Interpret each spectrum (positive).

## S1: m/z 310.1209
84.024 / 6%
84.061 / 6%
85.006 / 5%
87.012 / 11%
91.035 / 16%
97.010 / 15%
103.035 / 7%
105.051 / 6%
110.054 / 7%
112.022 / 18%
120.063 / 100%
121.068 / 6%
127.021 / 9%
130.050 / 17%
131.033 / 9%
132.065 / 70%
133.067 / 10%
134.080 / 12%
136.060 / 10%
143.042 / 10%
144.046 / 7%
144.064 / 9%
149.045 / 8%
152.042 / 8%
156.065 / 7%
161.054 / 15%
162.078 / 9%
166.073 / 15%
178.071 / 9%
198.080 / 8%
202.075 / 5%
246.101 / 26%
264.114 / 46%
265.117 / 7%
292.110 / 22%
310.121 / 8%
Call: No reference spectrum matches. No confident formula. Losses from the precursor: H2O to 292.110, CH2O2 to 264.114. By mass alone: 132.065 C5H10NO3+, 130.050 C5H8NO3+. Retention time: 1.0 min.

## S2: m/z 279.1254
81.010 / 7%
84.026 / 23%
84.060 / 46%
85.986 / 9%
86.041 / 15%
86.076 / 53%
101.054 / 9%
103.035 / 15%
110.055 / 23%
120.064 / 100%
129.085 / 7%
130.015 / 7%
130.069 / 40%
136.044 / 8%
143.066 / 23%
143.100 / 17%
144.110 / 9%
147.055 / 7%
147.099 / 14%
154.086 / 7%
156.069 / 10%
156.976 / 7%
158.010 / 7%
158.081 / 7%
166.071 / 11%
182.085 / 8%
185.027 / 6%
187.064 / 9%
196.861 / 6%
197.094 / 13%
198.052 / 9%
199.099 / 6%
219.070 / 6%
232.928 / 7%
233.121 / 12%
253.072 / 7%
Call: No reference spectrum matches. No confident formula. Losses from the precursor: CH2O2 to 233.121. Retention time: 1.0 min.

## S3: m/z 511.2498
84.060 / 7%
86.037 / 5%
110.052 / 6%
120.064 / 4%
127.070 / 100%
128.075 / 7%
152.042 / 7%
155.067 / 77%
156.069 / 10%
164.092 / 10%
166.056 / 5%
167.069 / 5%
180.065 / 4% C9H10NO3+
183.065 / 4% C9H11O4+
187.096 / 52% C9H15O4+
188.099 / 5%
194.102 / 7% C7H16NO5+
217.086 / 5% C13H13O3+
230.127 / 14%
244.120 / 22% C12H14N5O+
250.111 / 21% C16H14N2O+•
268.123 / 20%
306.138 / 9%
325.145 / 21%
337.144 / 5%
357.171 / 41%
358.172 / 9%
408.170 / 5%
420.174 / 7%
422.202 / 7% C19H28N5O6+ (loss of C3H7NO2)
425.203 / 18% C19H29N4O7+ (loss of C3H6N2O)
437.192 / 6%
454.225 / 24%
455.216 / 12% C20H31N4O8+ (loss of C2H4N2)
493.232 / 5%
511.243 / 11%
Call: Ion C22H35N6O8+, likely [M+H]+ of C22H34N6O8; structure open. Class: Polypeptides. This scan alone may not settle the call. Retention time: 1.0 min.
Structure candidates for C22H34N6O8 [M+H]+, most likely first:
  CC(NC(=O)C1CCCN1C(=O)CNC(=O)C1CC(O)CN1C(=O)C1CCCN1C(=O)CN)C(=O)O 28%
  other 72%

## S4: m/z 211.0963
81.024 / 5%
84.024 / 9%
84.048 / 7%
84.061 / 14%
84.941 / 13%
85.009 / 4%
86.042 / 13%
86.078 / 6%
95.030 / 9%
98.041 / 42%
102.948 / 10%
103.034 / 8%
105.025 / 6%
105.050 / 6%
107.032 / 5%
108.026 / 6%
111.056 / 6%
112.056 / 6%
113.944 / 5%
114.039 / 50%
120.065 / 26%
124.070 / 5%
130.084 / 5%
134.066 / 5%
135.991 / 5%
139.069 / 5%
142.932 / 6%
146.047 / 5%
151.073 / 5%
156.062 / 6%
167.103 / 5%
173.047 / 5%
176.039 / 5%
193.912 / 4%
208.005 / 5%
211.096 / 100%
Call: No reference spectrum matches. No confident formula. Retention time: 1.0 min.

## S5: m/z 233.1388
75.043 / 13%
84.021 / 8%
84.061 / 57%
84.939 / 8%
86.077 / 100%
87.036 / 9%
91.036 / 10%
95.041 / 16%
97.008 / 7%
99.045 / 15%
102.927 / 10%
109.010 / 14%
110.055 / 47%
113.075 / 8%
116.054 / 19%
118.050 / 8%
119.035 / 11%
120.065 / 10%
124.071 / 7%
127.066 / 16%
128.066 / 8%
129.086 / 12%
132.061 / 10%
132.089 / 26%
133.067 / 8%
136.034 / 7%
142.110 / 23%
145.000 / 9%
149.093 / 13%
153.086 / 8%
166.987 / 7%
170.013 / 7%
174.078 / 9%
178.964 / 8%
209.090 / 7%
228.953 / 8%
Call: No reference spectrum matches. No confident formula. By mass alone: 99.045 C5H7O2+, 75.043 C3H7O2+. Retention time: 1.1 min.

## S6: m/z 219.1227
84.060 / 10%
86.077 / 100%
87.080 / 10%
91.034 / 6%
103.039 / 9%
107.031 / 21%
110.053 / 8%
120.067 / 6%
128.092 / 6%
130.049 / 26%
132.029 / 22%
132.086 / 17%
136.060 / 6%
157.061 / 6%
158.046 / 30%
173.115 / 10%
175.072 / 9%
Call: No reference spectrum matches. No confident formula. By mass alone: 103.039 C4H7O3+. Retention time: 1.1 min.

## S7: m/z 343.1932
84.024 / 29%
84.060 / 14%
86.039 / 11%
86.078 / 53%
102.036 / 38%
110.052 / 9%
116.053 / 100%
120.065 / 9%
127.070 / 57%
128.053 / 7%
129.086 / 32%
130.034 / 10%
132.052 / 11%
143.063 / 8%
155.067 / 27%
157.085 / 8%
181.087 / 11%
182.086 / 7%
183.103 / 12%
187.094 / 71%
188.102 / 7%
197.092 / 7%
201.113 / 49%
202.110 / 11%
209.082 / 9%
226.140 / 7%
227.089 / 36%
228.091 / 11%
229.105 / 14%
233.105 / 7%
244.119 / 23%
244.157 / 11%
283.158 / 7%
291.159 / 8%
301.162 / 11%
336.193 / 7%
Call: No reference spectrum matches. No confident formula. By mass alone: 120.065 C4H10NO3+. Retention time: 1.2 min.

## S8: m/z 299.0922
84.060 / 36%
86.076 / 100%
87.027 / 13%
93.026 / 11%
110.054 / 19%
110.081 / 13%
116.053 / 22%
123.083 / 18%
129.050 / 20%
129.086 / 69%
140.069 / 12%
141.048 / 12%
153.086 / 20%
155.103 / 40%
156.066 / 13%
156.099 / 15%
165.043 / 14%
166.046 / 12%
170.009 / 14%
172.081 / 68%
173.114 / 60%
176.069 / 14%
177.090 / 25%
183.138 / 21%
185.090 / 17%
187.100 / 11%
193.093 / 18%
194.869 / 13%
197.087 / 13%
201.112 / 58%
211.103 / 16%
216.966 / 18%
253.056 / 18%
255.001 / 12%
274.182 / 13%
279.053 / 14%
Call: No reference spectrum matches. No confident formula. By mass alone: 156.066 C7H10NO3+. Retention time: 1.3 min.

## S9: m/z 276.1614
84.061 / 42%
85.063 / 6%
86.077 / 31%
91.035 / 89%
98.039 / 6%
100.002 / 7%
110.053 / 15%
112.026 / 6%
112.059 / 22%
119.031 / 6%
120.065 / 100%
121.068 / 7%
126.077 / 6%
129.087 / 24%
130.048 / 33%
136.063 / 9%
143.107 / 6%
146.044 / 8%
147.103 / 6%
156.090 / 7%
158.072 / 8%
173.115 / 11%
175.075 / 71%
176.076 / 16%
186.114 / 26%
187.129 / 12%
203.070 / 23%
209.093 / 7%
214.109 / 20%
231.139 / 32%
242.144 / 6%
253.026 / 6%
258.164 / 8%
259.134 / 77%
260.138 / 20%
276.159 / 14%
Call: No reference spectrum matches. No confident formula. Losses from the precursor: NH3 to 259.134. By mass alone: 143.107 C8H15O2+, 120.065 C4H10NO3+. Retention time: 1.3 min.

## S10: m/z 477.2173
84.026 / 30%
84.061 / 20%
85.009 / 11%
86.041 / 14%
101.052 / 19%
102.037 / 71%
110.052 / 11%
118.069 / 11%
127.072 / 17%
130.032 / 12%
132.084 / 11%
140.055 / 86% C3H10NO5+
158.066 / 16%
159.062 / 15%
164.100 / 12%
167.067 / 14% C4H11N2O5+
168.050 / 18% C4H10NO6+
183.100 / 49% C8H13N3O2+•
185.083 / 21% C10H9N4+
185.149 / 12%
187.130 / 19%
201.110 / 13%
203.091 / 100% C9H15O5+
204.095 / 10%
205.096 / 13%
229.106 / 79% C11H17O5+
230.127 / 20%
231.086 / 62%
232.094 / 12% C8H14N3O5+
241.069 / 13% C9H11N3O5+•
245.069 / 11% C13H11NO4+•
249.074 / 13% C11H11N3O4+•
263.164 / 14% C16H23O3+
276.164 / 16%
289.064 / 11% C5H13N4O10+
299.081 / 11%
Call: Ion C19H33N4O10+, likely [M+H]+ of C19H32N4O10; structure open. This scan alone may not settle the call. Retention time: 1.3 min.

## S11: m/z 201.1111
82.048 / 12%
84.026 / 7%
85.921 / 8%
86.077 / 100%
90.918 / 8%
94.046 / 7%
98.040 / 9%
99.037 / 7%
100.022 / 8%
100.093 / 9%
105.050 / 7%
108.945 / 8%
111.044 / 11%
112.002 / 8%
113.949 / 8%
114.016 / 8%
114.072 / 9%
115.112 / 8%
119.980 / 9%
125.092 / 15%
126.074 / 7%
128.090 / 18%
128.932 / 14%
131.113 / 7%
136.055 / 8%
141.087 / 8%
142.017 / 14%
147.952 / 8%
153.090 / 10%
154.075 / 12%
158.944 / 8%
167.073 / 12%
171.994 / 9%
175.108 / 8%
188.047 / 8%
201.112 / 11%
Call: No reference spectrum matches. No confident formula. By mass alone: 115.112 C7H15O+. Retention time: 1.3 min.

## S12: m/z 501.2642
86.039 / 7%
86.077 / 31%
113.052 / 8%
116.051 / 7%
120.067 / 10%
150.077 / 10% C6H8N5+
157.086 / 7% C8H13O3+
157.118 / 58%
158.123 / 15%
167.064 / 7%
169.081 / 8% C4H13N2O5+
173.114 / 7%
184.093 / 8% C4H14N3O5+
185.117 / 26% C10H17O3+
186.120 / 11%
187.096 / 7% C9H15O4+
195.066 / 9%
201.117 / 7%
203.089 / 100%
204.094 / 13%
216.113 / 20% C12H14N3O+
228.123 / 15%
229.111 / 9%
240.089 / 7% C12H10N5O+
241.073 / 19%
279.122 / 9% C15H19O5+
281.141 / 8%
283.083 / 39%
299.128 / 8%
299.160 / 15% C14H23N2O5+
300.110 / 21%
304.184 / 7%
311.168 / 11%
317.137 / 10%
366.169 / 8%
441.198 / 12% C19H29N4O8+ (loss of C2H8N2)
Call: Ion formula probably C21H37N6O8+. This scan alone may not settle the call. Retention time: 1.3 min.

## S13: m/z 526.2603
86.077 / 22%
110.054 / 100%
136.049 / 5%
136.061 / 6% C5H6N5+
156.062 / 13%
159.064 / 5% C7H11O4+
187.056 / 12% C3H11N2O7+
187.093 / 5%
209.091 / 14%
215.126 / 9% C7H15N6O2+
217.108 / 10%
223.145 / 5% C12H19N2O2+
227.103 / 68%
228.108 / 8%
230.126 / 7%
245.122 / 5%
251.142 / 5%
269.150 / 4%
272.155 / 4%
279.104 / 6% C7H15N6O6+
293.148 / 5%
308.160 / 7% C15H22N3O4+
311.116 / 4%
322.104 / 4% C14H16N3O6+
341.214 / 5% C11H29N6O6+
373.170 / 5%
391.206 / 14%
397.210 / 6%
409.216 / 10%
419.201 / 9%
437.209 / 13%
455.235 / 4%
508.254 / 11% C22H34N7O7+ (loss of H2O)
526.258 / 24% C22H36N7O8+ precursor
Call: Ion C22H36N7O8+, likely [M+H]+ of C22H35N7O8; structure open. Class: Polypeptides. This scan alone may not settle the call. Retention time: 1.3 min.
Structure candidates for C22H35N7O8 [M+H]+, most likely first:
  CC(C)CC(NC(=O)CNC(=O)C(N)CCC(=O)O)C(=O)NC(Cc1cnc[nH]1)C(=O)NC(C)C(=O)O 11%
  other 89%

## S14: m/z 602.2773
86.042 / 19%
101.089 / 11%
110.053 / 17%
112.070 / 13%
130.033 / 25%
143.068 / 16%
147.058 / 26%
155.069 / 15% C6H9N3O2+•
171.062 / 88%
185.083 / 11% C12H11NO+•
187.092 / 12%
188.087 / 14%
226.084 / 11% C10H8N7+
240.133 / 13%
241.119 / 13%
244.129 / 15% C10H18N3O4+
249.107 / 12% C9H17N2O6+
256.157 / 43%
259.101 / 11%
260.153 / 24% C15H20N2O2+•
261.156 / 11%
284.153 / 41% C17H20N2O2+•
291.068 / 11%
301.180 / 13% C19H25O3+
304.131 / 11%
330.136 / 11%
334.144 / 13%
343.112 / 14%
344.148 / 13%
350.202 / 12% C13H28N5O6+
428.217 / 20%
430.221 / 100%
431.222 / 26%
456.205 / 23% C14H30N7O10+
480.870 / 11%
507.665 / 11%
Call: Ion C24H40N7O11+, likely [M+H]+ of C24H39N7O11; structure open. This scan alone may not settle the call. Retention time: 1.4 min.

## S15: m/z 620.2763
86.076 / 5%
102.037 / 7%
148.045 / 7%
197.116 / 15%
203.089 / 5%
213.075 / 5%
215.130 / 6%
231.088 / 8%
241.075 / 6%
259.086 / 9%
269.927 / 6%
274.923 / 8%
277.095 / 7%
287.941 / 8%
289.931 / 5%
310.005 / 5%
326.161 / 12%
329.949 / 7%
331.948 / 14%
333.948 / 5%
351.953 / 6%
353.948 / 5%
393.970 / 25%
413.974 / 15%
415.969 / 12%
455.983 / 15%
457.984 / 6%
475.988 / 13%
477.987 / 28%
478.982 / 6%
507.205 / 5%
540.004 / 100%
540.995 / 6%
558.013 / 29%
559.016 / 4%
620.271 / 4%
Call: The ion is C25H42N5O13+. This scan alone may not settle the call. Some main peaks are unassigned, so the spectrum may be mixed. Retention time: 1.4 min.

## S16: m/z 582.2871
96.024 / 19%
102.050 / 10%
122.049 / 11%
127.022 / 10%
128.051 / 11%
136.043 / 13%
155.065 / 20%
186.076 / 11%
187.095 / 63%
189.077 / 10%
195.113 / 10% C10H15N2O2+
226.104 / 16%
227.085 / 11% C18H11+
231.080 / 11% C17H11O+
238.105 / 10% C8H12N7O2+
242.107 / 16%
244.124 / 21% C5H18N5O6+
268.122 / 32% C16H16N2O2+•
277.145 / 12% C17H17N4+
303.071 / 10%
305.103 / 13%
307.971 / 12%
337.083 / 10%
357.169 / 31%
359.088 / 13%
368.191 / 13%
378.169 / 11%
395.672 / 11%
432.071 / 10%
454.224 / 100% C15H32N7O9+
474.203 / 11%
481.724 / 13%
494.255 / 12% C18H36N7O9+ (loss of C7H4)
541.803 / 11%
563.309 / 12%
582.280 / 11%
Call: Ion formula probably C25H40N7O9+. This scan alone may not settle the call. Retention time: 1.4 min.

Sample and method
Mass spectrometer: maXis
Method: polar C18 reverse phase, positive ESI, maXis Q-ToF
Run type: blank
Title: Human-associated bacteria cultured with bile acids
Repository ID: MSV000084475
